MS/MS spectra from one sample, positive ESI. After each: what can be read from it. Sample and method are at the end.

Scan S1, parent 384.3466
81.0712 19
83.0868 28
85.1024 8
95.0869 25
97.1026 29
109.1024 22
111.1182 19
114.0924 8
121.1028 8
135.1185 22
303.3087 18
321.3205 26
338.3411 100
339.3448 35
Composition C23H46NO3+; not identified further. A better scan would help confirm this. Eluted at 399 s.

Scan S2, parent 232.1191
83.0610 42 C4H7N2+
107.0606 14 C6H7N2+
112.0884 8
136.0887 7
148.0867 26 C8H10N3+
149.0838 9
150.0663 100 C7H8N3O+
151.0717 7
151.0997 10
167.0085 8
175.1001 7
188.0955 7
190.1112 9
192.1272 7
Ion formula probably C11H14N5O+. Another ion of the same compound would help confirm this. Eluted at 399 s.

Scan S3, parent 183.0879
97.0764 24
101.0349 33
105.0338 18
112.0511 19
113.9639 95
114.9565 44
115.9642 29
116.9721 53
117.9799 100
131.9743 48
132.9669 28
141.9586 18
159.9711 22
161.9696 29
Ion formula probably C7H11N4O2+. The call may need more than this one scan. Some main peaks are unassigned, so the spectrum may be mixed. Eluted at 404 s.

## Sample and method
Sample origin: Homo sapiens
Mass spectrometer: Q Exactive
Preparation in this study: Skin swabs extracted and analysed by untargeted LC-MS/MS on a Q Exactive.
Material: skin swab
Dataset: MS Person Group 2
